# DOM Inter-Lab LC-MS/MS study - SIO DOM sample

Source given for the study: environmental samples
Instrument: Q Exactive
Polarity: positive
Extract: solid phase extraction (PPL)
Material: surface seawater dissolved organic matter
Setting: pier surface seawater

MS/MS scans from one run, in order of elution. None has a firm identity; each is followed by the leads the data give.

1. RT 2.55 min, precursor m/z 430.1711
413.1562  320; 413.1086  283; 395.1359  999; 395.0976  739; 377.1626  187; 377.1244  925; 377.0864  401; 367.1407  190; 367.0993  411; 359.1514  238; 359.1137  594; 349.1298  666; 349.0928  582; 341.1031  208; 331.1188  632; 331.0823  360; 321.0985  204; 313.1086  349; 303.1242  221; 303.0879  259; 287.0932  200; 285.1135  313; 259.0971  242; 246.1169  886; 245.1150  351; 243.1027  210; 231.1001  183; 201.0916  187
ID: Ion C19H28NO10+, likely [M+NH4]+ of C19H24O10; structure open.

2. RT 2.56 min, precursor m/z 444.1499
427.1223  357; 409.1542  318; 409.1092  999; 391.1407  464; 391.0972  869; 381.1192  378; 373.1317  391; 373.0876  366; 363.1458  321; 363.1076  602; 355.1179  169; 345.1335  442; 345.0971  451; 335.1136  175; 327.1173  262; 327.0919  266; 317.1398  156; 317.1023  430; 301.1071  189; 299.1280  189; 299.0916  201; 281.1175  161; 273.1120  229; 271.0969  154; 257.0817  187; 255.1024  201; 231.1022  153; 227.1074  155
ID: Ion formula C19H26NO11+; adduct and structure open.
Peak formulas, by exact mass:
- 381.1192 C18H21O9+ (loss of CH5NO2)
- 363.1076 C18H19O8+ (loss of CH7NO3)
- 345.0971 C18H17O7+ (loss of CH9NO4)
- 335.1136 C17H19O7+ (loss of C2H7NO4)
- 327.0919 C11H19O11+ (loss of C8H7N)
- 317.1398 C18H21O5+ (loss of CH5NO6)
- 317.1023 C17H17O6+ (loss of C2H9NO5)
- 301.1071 C17H17O5+ (loss of C2H9NO6)
- 299.1280 C18H19O4+ (loss of CH7NO7)
- 299.0916 C17H15O5+ (loss of C2H11NO6)
- 281.1175 C18H17O3+ (loss of CH9NO8)
- 273.1120 C16H17O4+ (loss of C3H9NO7)
- 271.0969 C16H15O4+ (loss of C3H11NO7)
- 255.1024 C16H15O3+ (loss of C3H11NO8)
- 231.1022 C14H15O3+
- 227.1074 C15H15O2+

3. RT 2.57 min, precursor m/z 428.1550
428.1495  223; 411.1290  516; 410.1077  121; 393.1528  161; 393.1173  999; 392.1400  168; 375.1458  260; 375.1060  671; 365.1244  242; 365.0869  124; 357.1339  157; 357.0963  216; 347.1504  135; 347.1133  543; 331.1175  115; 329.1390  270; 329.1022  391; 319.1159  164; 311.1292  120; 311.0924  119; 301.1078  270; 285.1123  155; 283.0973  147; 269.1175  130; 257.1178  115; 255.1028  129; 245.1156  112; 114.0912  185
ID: Ion C19H26NO10+, likely [M+NH4]+ of C19H22O10; structure open.
Peak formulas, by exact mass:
- 411.1290 C19H23O10+ (loss of NH3)
- 365.1244 C18H21O8+ (loss of CH5NO2)
- 365.0869 C17H17O9+ (loss of C2H9NO)
- 347.1133 C18H19O7+ (loss of CH7NO3)
- 331.1175 C18H19O6+ (loss of CH7NO4)
- 329.1022 C18H17O6+ (loss of CH9NO4)
- 311.0924 C18H15O5+ (loss of CH11NO5)
- 301.1078 C17H17O5+ (loss of C2H9NO5)
- 285.1123 C17H17O4+ (loss of C2H9NO6)
- 283.0973 C17H15O4+ (loss of C2H11NO6)
- 269.1175 C17H17O3+ (loss of C2H9NO7)
- 257.1178 C16H17O3+ (loss of C3H9NO7)
- 255.1028 C16H15O3+ (loss of C3H11NO7)

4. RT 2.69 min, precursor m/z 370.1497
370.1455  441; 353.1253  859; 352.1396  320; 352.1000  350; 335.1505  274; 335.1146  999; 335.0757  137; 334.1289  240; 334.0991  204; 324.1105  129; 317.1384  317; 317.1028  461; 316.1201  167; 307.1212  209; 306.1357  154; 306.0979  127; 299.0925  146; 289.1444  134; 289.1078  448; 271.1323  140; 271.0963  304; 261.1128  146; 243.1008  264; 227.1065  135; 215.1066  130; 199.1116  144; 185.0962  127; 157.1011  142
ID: Ion formula C17H24NO8+; adduct and structure open.

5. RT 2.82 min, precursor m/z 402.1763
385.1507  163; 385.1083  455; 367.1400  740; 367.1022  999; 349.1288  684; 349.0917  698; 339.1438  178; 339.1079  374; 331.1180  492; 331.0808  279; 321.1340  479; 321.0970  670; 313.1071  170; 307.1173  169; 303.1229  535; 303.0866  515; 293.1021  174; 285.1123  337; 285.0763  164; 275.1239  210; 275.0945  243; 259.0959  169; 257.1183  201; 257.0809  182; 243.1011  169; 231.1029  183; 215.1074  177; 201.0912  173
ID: Ion C18H28NO9+, likely [M+NH4]+ of C18H24O9; structure open.
Peak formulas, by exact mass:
- 385.1507 C18H25O9+ (loss of NH3)
- 367.1400 C18H23O8+ (loss of H2O + NH3)
- 349.1288 C18H21O7+ (loss of 2 H2O + NH3)
- 339.1438 C17H23O7+ (loss of CH5NO2)
- 339.1079 C16H19O8+ (loss of C2H9NO)
- 331.1180 C18H19O6+ (loss of H9NO3)
- 321.1340 C17H21O6+ (loss of CH7NO3)
- 321.0970 C16H17O7+ (loss of C2H11NO2)
- 313.1071 C18H17O5+ (loss of H11NO4)
- 307.1173 C16H19O6+ (loss of C2H9NO3)
- 303.1229 C17H19O5+ (loss of CH9NO4)
- 303.0866 C16H15O6+ (loss of C2H13NO3)
- 293.1021 C15H17O6+ (loss of C3H11NO3)
- 285.1123 C17H17O4+ (loss of CH11NO5)
- 285.0763 C16H13O5+ (loss of C2H15NO4)
- 259.0959 C15H15O4+ (loss of C3H13NO5)
- 257.1183 C16H17O3+ (loss of C2H11NO6)
- 257.0809 C15H13O4+ (loss of C3H15NO5)
- 243.1011 C15H15O3+ (loss of C3H13NO6)
- 215.1074 C14H15O2+ (loss of C4H13NO7)
- 201.0912 C13H13O2+

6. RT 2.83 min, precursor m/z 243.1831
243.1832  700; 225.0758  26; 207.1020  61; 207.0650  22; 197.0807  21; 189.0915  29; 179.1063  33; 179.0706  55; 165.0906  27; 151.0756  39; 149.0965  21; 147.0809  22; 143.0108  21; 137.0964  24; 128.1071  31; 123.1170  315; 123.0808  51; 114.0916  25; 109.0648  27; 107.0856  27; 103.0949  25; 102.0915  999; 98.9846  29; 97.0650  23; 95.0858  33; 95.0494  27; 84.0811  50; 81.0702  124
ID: Small ions: 123.1170 C9H15+, 102.0915 C5H12NO+, 81.0702 C6H9+. No confident formula. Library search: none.

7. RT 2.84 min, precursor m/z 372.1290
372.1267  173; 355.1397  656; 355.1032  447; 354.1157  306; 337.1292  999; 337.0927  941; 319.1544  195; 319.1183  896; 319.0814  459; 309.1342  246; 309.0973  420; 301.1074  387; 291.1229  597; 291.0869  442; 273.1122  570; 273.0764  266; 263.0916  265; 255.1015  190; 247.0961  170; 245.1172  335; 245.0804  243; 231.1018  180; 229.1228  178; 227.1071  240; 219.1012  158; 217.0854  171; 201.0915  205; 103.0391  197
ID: Ion formula C16H22NO9+; adduct and structure open.
Peak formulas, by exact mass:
- 372.1267 precursor
- 355.1032 C16H19O9+ (loss of NH3)
- 337.0927 C16H17O8+ (loss of H2O + NH3)
- 319.0814 C16H15O7+ (loss of 2 H2O + NH3)
- 309.0973 C15H17O7+ (loss of CH5NO2)
- 291.0869 C15H15O6+ (loss of CH7NO3)
- 273.0764 C15H13O5+ (loss of CH9NO4)
- 263.0916 C14H15O5+ (loss of C2H7NO4)
- 247.0961 C14H15O4+ (loss of C2H7NO5)
- 245.1172 C15H17O3+ (loss of CH5NO6)
- 245.0804 C14H13O4+ (loss of C2H9NO5)
- 231.1018 C14H15O3+ (loss of C2H7NO6)
- 229.1228 C15H17O2+ (loss of CH5NO7)
- 227.1071 C15H15O2+ (loss of CH7NO7)
- 219.1012 C13H15O3+ (loss of C3H7NO6)
- 217.0854 C13H13O3+ (loss of C3H9NO6)
- 201.0915 C13H13O2+ (loss of C3H9NO7)
- 103.0391 C4H7O3+

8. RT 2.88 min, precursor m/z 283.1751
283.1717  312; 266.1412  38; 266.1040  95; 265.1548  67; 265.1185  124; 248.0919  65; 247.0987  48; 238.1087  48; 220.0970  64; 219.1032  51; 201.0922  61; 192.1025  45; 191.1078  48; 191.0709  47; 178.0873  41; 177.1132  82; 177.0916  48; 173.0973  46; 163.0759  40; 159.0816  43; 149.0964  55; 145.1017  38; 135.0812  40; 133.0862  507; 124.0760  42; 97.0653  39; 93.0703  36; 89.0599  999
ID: Best ion formula, uncertain: C12H27O7+. This ion alone may not settle the call.
Peak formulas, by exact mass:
- 177.1132 C8H17O4+ (loss of C4H10O3)
- 149.0964 C10H13O+ (loss of C2H14O6)
- 133.0862 C6H13O3+ (loss of C6H14O4)
- 89.0599 C4H9O2+ (loss of C8H18O5)

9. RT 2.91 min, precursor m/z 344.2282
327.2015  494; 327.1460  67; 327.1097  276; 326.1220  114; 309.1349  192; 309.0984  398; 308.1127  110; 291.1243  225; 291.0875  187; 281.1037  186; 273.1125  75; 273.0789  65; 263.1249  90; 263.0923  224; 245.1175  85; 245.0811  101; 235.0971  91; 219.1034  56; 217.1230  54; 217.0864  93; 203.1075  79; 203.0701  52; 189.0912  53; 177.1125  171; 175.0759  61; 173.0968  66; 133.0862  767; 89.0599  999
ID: [M+NH4]+ of C14H30O8; probably heptaethylene glycol, OCCOCCOCCOCCOCCOCCOCCO or a near isomer.
Peak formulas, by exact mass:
- 327.2015 C14H31O8+ (loss of NH3)
- 189.0912 C12H13O2+ (loss of C2H21NO6)
- 177.1125 C8H17O4+ (loss of C6H17NO4)
- 175.0759 C11H11O2+ (loss of C3H23NO6)
- 173.0968 C12H13O+ (loss of C2H21NO7)
- 133.0862 C6H13O3+
- 89.0599 C4H9O2+
Candidates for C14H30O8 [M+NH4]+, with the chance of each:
- heptaethylene glycol, OCCOCCOCCOCCOCCOCCOCCO 0.15
- other 0.85

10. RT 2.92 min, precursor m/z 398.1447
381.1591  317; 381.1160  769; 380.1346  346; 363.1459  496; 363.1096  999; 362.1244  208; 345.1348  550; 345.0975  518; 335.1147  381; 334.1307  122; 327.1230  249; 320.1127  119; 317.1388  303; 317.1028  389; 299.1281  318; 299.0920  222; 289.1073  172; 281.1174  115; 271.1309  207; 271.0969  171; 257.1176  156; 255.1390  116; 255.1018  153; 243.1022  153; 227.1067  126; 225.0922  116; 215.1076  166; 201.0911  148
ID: Ion formula C18H24NO9+; adduct and structure open.

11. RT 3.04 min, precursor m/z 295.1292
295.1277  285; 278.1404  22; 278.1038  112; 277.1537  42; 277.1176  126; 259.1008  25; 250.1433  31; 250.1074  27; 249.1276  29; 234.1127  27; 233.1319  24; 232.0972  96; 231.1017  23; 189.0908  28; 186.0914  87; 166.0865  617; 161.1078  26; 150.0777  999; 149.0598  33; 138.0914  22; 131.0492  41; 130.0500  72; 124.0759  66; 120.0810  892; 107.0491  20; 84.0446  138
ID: [M+H]+ of C14H18N2O5, probably Glutamylphenylalanine, NC(CCC(=O)NC(Cc1ccccc1)C(=O)O)C(=O)O. Class: Carboxylic acids and derivatives.
Peak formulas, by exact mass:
- 295.1277 precursor
- 232.0972 C13H14NO3+ (loss of CH5NO2)
- 186.0914 C12H12NO+ (loss of C2H7NO4)
- 166.0865 C9H12NO2+ (loss of C5H7NO3)
- 131.0492 C9H7O+ (loss of C5H12N2O4)
- 130.0500 C5H8NO3+ (loss of C9H11NO2)
- 124.0759 C7H10NO+ (loss of C7H9NO4)
- 120.0810 C8H10N+ phenylalanine immonium
- 84.0446 C4H6NO+
Candidates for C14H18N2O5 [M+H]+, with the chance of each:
- Glutamylphenylalanine, NC(CCC(=O)NC(Cc1ccccc1)C(=O)O)C(=O)O 0.78
- other 0.22

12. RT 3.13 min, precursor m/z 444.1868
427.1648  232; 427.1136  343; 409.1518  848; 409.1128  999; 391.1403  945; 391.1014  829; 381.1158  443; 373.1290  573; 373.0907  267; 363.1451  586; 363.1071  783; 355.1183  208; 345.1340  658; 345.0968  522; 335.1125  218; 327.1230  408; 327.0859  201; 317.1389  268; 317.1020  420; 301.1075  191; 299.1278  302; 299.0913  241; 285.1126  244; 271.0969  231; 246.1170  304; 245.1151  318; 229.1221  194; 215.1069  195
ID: Ion C20H30NO10+, likely [M+NH4]+ of C20H26O10; structure open.
Peak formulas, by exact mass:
- 391.1403 C20H23O8+ (loss of 2 H2O + NH3)
- 373.1290 C20H21O7+ (loss of H9NO3)
- 363.1451 C19H23O7+ (loss of CH7NO3)
- 363.1071 C18H19O8+ (loss of C2H11NO2)
- 355.1183 C20H19O6+ (loss of H11NO4)
- 345.1340 C19H21O6+ (loss of CH9NO4)
- 345.0968 C18H17O7+ (loss of C2H13NO3)
- 335.1125 C17H19O7+ (loss of C3H11NO3)
- 327.1230 C19H19O5+ (loss of CH11NO5)
- 327.0859 C18H15O6+ (loss of C2H15NO4)
- 317.1389 C18H21O5+ (loss of C2H9NO5)
- 317.1020 C17H17O6+ (loss of C3H13NO4)
- 301.1075 C17H17O5+ (loss of C3H13NO5)
- 299.1278 C18H19O4+ (loss of C2H11NO6)
- 299.0913 C17H15O5+ (loss of C3H15NO5)
- 285.1126 C17H17O4+ (loss of C3H13NO6)
- 229.1221 C15H17O2+
- 215.1069 C14H15O2+

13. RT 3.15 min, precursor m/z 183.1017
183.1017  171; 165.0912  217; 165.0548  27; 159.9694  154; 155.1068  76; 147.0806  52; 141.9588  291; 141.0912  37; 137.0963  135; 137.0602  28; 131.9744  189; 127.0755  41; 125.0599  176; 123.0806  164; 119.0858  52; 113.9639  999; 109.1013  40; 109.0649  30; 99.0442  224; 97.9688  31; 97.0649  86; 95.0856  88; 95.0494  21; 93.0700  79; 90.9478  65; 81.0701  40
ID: Ion C10H15O3+, likely [M+H]+ of C10H14O3; structure open. Much of the strong signal is not assigned to this ion.

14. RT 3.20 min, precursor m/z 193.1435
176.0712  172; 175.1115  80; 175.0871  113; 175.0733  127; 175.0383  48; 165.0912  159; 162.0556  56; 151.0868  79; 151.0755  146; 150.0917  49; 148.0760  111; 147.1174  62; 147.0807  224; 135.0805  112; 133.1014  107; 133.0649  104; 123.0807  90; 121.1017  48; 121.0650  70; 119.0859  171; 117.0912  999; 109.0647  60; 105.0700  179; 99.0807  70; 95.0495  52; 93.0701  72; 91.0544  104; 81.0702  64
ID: Ion C9H21O4+, likely [M+H]+ of C9H20O4; structure open.

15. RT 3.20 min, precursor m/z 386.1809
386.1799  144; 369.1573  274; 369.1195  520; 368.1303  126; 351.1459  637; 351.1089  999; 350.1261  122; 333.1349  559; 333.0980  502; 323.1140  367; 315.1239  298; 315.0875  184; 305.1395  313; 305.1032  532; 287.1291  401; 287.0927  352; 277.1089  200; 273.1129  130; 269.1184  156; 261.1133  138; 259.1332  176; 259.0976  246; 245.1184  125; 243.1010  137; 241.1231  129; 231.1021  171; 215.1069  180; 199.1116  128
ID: Ion C18H28NO8+, likely [M+NH4]+ of C18H24O8; structure open.

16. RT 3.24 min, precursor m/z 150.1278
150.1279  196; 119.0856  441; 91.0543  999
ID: Ion formula C10H16N+; adduct and structure open. Class: Benzene and substituted derivatives.
Peak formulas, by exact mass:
- 150.1279 precursor
- 119.0856 C9H11+ (loss of CH5N)
- 91.0543 C7H7+ (loss of C3H9N)

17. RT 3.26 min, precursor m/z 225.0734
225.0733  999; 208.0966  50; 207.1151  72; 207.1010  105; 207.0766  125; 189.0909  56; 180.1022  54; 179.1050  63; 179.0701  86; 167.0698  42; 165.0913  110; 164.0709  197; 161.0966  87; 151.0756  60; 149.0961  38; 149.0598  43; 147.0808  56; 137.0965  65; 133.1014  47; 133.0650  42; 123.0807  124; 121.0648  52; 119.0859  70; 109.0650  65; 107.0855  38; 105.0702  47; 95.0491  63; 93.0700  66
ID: Ion formula C9H14NaO5+; adduct and structure open. This ion alone may not settle the call.

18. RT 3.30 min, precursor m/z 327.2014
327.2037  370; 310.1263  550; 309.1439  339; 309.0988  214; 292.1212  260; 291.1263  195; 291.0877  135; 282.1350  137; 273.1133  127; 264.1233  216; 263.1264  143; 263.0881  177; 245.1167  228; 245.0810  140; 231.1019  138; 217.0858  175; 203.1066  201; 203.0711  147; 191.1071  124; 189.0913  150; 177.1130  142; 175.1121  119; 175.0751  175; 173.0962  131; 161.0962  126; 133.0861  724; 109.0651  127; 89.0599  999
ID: Best ion formula, uncertain: C14H31O8+. This ion alone may not settle the call.

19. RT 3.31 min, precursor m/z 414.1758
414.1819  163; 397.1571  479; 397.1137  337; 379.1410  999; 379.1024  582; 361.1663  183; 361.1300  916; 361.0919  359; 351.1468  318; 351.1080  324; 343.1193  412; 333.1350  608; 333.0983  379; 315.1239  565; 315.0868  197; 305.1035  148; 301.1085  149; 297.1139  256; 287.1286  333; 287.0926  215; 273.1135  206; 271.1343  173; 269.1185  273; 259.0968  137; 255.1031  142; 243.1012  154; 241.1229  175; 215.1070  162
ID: Ion C19H28NO9+, likely [M+NH4]+ of C19H24O9; structure open.
